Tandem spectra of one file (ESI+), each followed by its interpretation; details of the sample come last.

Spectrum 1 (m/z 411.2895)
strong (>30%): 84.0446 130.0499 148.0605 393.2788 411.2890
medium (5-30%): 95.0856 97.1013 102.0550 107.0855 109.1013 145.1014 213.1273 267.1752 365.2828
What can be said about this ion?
Composition C27H39O3+; not identified further. This scan alone may not settle the call. RT 6.1 min.

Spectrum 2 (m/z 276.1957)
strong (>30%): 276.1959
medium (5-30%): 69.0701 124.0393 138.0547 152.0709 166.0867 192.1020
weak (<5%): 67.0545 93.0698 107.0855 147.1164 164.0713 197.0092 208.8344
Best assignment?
C17H26NO2+; most likely C17H25NO2 as [M+H]+. No structure assigned. RT 6.1 min.
Chance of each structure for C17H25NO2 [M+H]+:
0.20 CCC1Oc2cc[nH]c(=O)c2C2C(C)CC(C)CC12C
0.09 CC1CC(C)C2c3c(ccn(O)c3=O)CC(C)C2(C)C1
0.71 other
Peak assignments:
67.0545 C5H7+
69.0701 C5H9+
93.0698 C7H9+
107.0855 C8H11+
124.0393 C6H6NO2+
138.0547 C7H8NO2+
147.1164 C11H15+
152.0709 C8H10NO2+
164.0713 C9H10NO2+
166.0867 C9H12NO2+
192.1020 C11H14NO2+ loss of C6H12
276.1959 C17H26NO2+ (precursor)

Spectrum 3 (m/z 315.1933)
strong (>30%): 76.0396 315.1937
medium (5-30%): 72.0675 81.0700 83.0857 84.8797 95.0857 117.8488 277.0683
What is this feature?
Composition C18H28NaO3+; not identified further. This ion alone may not settle the call. RT 6.1 min.

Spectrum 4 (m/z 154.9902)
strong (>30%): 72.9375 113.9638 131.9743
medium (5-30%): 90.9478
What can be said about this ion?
Reads as inorganic or metal-containing ion. RT 6.1 min.

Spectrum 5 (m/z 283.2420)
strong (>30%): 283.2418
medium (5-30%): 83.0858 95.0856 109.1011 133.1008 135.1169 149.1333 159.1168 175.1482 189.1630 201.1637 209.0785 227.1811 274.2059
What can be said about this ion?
Best ion formula, uncertain: C21H31+. RT 6.1 min.
Chance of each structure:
0.10 C=CC1CCC2C3CCC4=C=CCCC4(C)C3CCC12C as [M+H]+
0.06 Allylestrenol, C=CCC1(O)CCC2C3CCC4=CCCCC4C3CCC21C as [M+H-H2O]+
0.06 CC=C1CCC2C3CC=C4CCC=CC4(C)C3CCC12C as [M+H]+
0.03 C=C(C)C1CCC2(C)C(=C(C)C=C3CCC4CCC32C4)C1 as [M+H]+
0.75 other
Peak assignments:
83.0858 C6H11+
95.0856 C7H11+
109.1011 C8H13+
133.1008 C10H13+
135.1169 C10H15+
149.1333 C11H17+
159.1168 C12H15+
175.1482 C13H19+
201.1637 C15H21+ loss of C6H10
283.2418 C21H31+ (precursor)

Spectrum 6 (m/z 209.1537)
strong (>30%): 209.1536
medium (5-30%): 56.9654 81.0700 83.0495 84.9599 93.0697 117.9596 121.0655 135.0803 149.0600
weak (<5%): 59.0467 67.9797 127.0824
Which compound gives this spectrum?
Best ion formula, uncertain: C13H21O2+. RT 6.2 min.

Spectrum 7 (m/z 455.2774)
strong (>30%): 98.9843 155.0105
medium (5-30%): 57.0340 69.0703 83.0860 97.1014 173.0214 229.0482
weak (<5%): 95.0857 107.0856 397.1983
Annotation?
Tentatively the lipid LPG O-15:1 (C21H43O8P, [M+H]+). RT 6.2 min.
Peak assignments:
57.0340 C3H5O+
69.0703 C5H9+
83.0860 C6H11+
95.0857 C7H11+
97.1014 C7H13+
98.9843 H4O4P+
107.0856 C8H11+
155.0105 C3H8O5P+
173.0214 C3H10O6P+
229.0482 C6H14O7P+
397.1983 C17H34O8P+ loss of C4H10

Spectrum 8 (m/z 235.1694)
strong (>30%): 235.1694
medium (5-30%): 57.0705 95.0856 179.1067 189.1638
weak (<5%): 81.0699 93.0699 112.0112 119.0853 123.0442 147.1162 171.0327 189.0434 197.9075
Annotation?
Likely 3,5-Ditert-butyl-4-hydroxybenzaldehyde, CC(C)(C)c1cc(C=O)cc(C(C)(C)C)c1O (C15H22O2, [M+H]+). RT 6.2 min.
Chance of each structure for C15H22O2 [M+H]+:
0.78 3,5-Ditert-butyl-4-hydroxybenzaldehyde, CC(C)(C)c1cc(C=O)cc(C(C)(C)C)c1O
0.09 3,5-Di-tert-butylsalicylaldehyde, CC(C)(C)c1cc(C=O)c(O)c(C(C)(C)C)c1
0.13 other
Peak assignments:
57.0705 C4H9+ (*C(C)(C)C)
81.0699 C6H9+
93.0699 C7H9+
95.0856 C7H11+
119.0853 C9H11+
123.0442 C7H7O2+
147.1162 C11H15+ loss of C4H8O2
179.1067 C11H15O2+ (*c1cc(C=O)cc(C(C)(C)C)c1O)
189.1638 C14H21+ loss of CH2O2
235.1694 C15H23O2+ (precursor)

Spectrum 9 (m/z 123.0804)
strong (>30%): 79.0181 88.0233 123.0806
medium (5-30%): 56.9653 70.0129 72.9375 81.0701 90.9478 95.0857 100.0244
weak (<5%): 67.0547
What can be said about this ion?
C8H11O+; most likely C8H10O as [M+H]+. No structure assigned. RT 6.2 min.

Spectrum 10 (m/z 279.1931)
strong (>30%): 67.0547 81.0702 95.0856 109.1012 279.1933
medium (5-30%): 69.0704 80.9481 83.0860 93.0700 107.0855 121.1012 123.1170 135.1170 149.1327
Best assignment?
Best ion formula, uncertain: C15H28NaO3+. RT 6.3 min.
Peak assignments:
67.0547 C5H7+
69.0704 C5H9+
81.0702 C6H9+
83.0860 C6H11+
93.0700 C7H9+
95.0856 C7H11+
107.0855 C8H11+
109.1012 C8H13+
121.1012 C9H13+
123.1170 C9H15+
135.1170 C10H15+
149.1327 C11H17+
279.1933 C15H28NaO3+ (precursor)

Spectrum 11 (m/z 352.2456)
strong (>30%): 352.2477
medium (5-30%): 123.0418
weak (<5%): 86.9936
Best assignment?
Best ion formula, uncertain: C18H35NNaO4+. This scan alone may not settle the call. RT 6.4 min.
Chance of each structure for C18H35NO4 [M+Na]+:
0.27 2-(dodecoxycarbonylamino)-3-methylbutanoic acid, CCCCCCCCCCCCOC(=O)NC(C(=O)O)C(C)C
0.04 Thr-C14:0, CCCCCCCCCCCCCC(=O)NC(C(=O)O)C(C)O
0.69 other
Peak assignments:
123.0418 C5H8NaO2+
352.2477 C18H35NNaO4+ (precursor)

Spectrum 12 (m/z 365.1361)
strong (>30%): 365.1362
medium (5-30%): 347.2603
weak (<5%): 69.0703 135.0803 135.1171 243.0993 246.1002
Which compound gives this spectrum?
Best ion formula, uncertain: C20H22NaO5+. This scan alone may not settle the call. RT 6.4 min.

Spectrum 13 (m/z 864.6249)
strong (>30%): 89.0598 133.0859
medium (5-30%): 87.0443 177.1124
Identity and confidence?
C42H90NO16+; most likely C42H86O16 as [M+NH4]+. No structure assigned. Likely class: Organooxygen compounds. RT 6.6 min.
Chance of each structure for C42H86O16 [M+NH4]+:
0.30 CCCCCCCCCCCCOCCOCCOCCOCCOCCOCCOCCOCCOCCOCCOCCOCCOCCOCCOCCO
0.70 other
Peak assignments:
87.0443 C4H7O2+
89.0598 C4H9O2+
133.0859 C6H13O3+
177.1124 C8H17O4+

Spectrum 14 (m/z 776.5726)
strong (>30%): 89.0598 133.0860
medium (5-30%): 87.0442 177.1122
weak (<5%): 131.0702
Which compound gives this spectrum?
Best ion formula, uncertain: C38H82NO14+. Likely class: Organooxygen compounds. RT 6.6 min.
Chance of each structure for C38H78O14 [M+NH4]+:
0.42 CCCCCCCCCCCCOCCOCCOCCOCCOCCOCCOCCOCCOCCOCCOCCOCCOCCO
0.58 other
Peak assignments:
87.0442 C4H7O2+
89.0598 C4H9O2+
131.0702 C6H11O3+
133.0860 C6H13O3+
177.1122 C8H17O4+

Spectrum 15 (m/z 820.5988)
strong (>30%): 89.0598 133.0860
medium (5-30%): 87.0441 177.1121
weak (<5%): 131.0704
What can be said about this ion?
Best ion formula, uncertain: C40H86NO15+. RT 6.6 min.
Chance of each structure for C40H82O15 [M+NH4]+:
0.50 CCCCCCCCCCCCOCCOCCOCCOCCOCCOCCOCCOCCOCCOCCOCCOCCOCCOCCO
0.50 other
Peak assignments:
87.0441 C4H7O2+
89.0598 C4H9O2+
131.0704 C6H11O3+
133.0860 C6H13O3+
177.1121 C8H17O4+

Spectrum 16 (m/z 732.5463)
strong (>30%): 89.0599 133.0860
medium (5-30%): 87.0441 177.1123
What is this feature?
[M+NH4]+ of C36H74O13; a weak lead is CCCCCCCCCCCCOCCOCCOCCOCCOCCOCCOCCOCCOCCOCCOCCOCCO or something close to it. Likely class: Organooxygen compounds. RT 6.6 min.
Chance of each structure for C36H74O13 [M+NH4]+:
0.53 CCCCCCCCCCCCOCCOCCOCCOCCOCCOCCOCCOCCOCCOCCOCCOCCO
0.47 other
Peak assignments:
87.0441 C4H7O2+
89.0599 C4H9O2+
133.0860 C6H13O3+
177.1123 C8H17O4+

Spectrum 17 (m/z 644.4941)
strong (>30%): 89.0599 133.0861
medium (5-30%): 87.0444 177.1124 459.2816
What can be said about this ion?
C32H70NO11+; most likely C32H66O11 as [M+NH4]+. No structure assigned. Likely class: Organooxygen compounds. RT 6.6 min.
Chance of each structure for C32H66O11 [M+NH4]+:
0.37 CCCCCCCCCCCCOCCOCCOCCOCCOCCOCCOCCOCCOCCOCCO
0.06 CC(C)CC(C)CC(CC(C)C)OCCOCCOCCOCCOCCOCCOCCOCCOCCOCCO
0.04 CCCCCCCCCCC(C)OCCOCCOCCOCCOCCOCCOCCOCCOCCOCCO (in silico)
0.53 other
Peak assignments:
87.0444 C4H7O2+
89.0599 C4H9O2+
133.0861 C6H13O3+
177.1124 C8H17O4+
459.2816 C20H43O11+

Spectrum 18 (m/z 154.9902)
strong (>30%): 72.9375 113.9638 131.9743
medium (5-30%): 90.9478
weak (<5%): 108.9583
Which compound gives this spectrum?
Reads as inorganic or metal-containing ion. RT 6.6 min.

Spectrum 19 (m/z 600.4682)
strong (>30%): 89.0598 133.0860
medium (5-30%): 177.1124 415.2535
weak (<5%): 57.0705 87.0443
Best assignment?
[M+NH4]+ of C30H62O10; probably Polidocanol, CCCCCCCCCCCCOCCOCCOCCOCCOCCOCCOCCOCCOCCO or a near isomer. Likely class: Organooxygen compounds. RT 6.6 min.
Chance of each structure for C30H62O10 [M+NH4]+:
0.85 Polidocanol, CCCCCCCCCCCCOCCOCCOCCOCCOCCOCCOCCOCCOCCO
0.15 other
Peak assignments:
57.0705 C4H9+
87.0443 C4H7O2+
89.0598 C4H9O2+
133.0860 C6H13O3+
177.1124 C8H17O4+
415.2535 C18H39O10+

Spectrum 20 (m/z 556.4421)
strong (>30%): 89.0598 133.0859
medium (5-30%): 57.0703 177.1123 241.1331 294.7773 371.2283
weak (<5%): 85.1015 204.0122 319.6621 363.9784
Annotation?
[M+NH4]+ of C28H58O9; probably Octaethylene glycol monododecyl ether, CCCCCCCCCCCCOCCOCCOCCOCCOCCOCCOCCOCCO or a near isomer. Likely class: Organooxygen compounds. RT 6.6 min.
Chance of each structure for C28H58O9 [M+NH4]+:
0.74 Octaethylene glycol monododecyl ether, CCCCCCCCCCCCOCCOCCOCCOCCOCCOCCOCCOCCO
0.26 other
Peak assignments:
57.0703 C4H9+
85.1015 C6H13+
89.0598 C4H9O2+
133.0859 C6H13O3+
177.1123 C8H17O4+
371.2283 C16H35O9+

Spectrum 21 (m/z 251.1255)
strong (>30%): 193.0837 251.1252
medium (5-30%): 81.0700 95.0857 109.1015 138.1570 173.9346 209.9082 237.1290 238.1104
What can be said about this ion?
Best ion formula, uncertain: C12H20NaO4+. RT 6.7 min.
Peak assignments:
81.0700 C6H9+
95.0857 C7H11+
109.1015 C8H13+
193.0837 C9H14NaO3+ loss of C3H6O
251.1252 C12H20NaO4+ (precursor)

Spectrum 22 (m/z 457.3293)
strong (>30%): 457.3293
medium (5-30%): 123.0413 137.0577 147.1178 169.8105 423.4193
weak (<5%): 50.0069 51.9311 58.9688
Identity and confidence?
Best ion formula, uncertain: C27H46NaO4+. This scan alone may not settle the call. RT 6.7 min.
Peak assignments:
123.0413 C5H8NaO2+
137.0577 C6H10NaO2+
147.1178 C11H15+
457.3293 C27H46NaO4+ (precursor)

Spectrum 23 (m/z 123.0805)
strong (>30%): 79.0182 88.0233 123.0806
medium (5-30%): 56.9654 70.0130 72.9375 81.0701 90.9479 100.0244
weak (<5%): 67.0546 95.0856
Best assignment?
C8H11O+; most likely C8H10O as [M+H]+. No structure assigned. RT 6.8 min.

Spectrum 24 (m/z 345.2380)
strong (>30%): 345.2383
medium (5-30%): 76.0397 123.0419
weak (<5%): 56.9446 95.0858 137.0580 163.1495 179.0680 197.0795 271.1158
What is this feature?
Fragments with one fitting formula: 95.0858 C7H11+, 76.0397 C2H6NO2+. Formula: undetermined. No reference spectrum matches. RT 6.8 min.

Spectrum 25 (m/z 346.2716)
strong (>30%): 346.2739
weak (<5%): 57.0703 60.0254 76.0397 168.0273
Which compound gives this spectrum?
Tentatively the lipid NAE 18:2 (C20H37NO2, [M+Na]+). This ion alone may not settle the call. RT 6.8 min.
Peak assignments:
57.0703 C4H9+
76.0397 C2H6NO2+
346.2739 C20H37NNaO2+ (precursor)

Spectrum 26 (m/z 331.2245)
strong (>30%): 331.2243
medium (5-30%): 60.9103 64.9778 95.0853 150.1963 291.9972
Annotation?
Best ion formula, uncertain: C19H32NaO3+. This ion alone may not settle the call. RT 6.8 min.

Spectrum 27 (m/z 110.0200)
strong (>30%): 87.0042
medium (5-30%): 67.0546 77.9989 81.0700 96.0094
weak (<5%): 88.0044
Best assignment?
Formula: undetermined. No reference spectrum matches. RT 6.9 min.

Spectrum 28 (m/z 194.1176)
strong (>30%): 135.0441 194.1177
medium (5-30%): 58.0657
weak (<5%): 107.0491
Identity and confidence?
[M]+ of C11H16NO2; best candidate, uncertain: (4-carboxyphenyl)methyl-trimethylazanium, C[N+](C)(C)Cc1ccc(C(=O)O)cc1. RT 6.9 min.
Chance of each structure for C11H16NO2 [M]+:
0.57 (4-carboxyphenyl)methyl-trimethylazanium, C[N+](C)(C)Cc1ccc(C(=O)O)cc1
0.06 (3-carboxyphenyl)methyl-trimethylazanium, C[N+](C)(C)Cc1cccc(C(=O)O)c1
0.37 other
Peak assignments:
58.0657 C3H8N+
107.0491 C7H7O+ loss of C4H9NO
135.0441 C8H7O2+ loss of C3H9N
194.1177 C11H16NO2+ (precursor)

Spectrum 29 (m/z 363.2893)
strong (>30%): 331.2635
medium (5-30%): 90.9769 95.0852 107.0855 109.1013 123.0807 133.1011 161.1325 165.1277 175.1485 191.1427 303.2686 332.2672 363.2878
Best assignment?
C23H39O3+; most likely C23H38O3 as [M+H]+. No structure assigned. RT 6.9 min.
Peak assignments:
95.0852 C7H11+
107.0855 C8H11+
109.1013 C8H13+
123.0807 C8H11O+
133.1011 C10H13+
161.1325 C12H17+
165.1277 C11H17O+
175.1485 C13H19+
191.1427 C13H19O+
303.2686 C21H35O+ loss of C2H4O2
331.2635 C22H35O2+ loss of CH4O
363.2878 C23H39O3+ (precursor)

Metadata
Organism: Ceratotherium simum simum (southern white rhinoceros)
Instrument: Q Exactive
Study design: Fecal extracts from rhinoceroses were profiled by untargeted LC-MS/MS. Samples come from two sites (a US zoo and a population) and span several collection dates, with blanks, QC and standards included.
Health: healthy
Latitude and longitude as deposited: 32.88 N, 117.23 W
Extract: methanol-water (1:1)
Method: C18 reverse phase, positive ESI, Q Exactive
Sex: female
Setting: zoo
Material: feces
Dataset: SD Zoo - Rhino fecal samples 2019
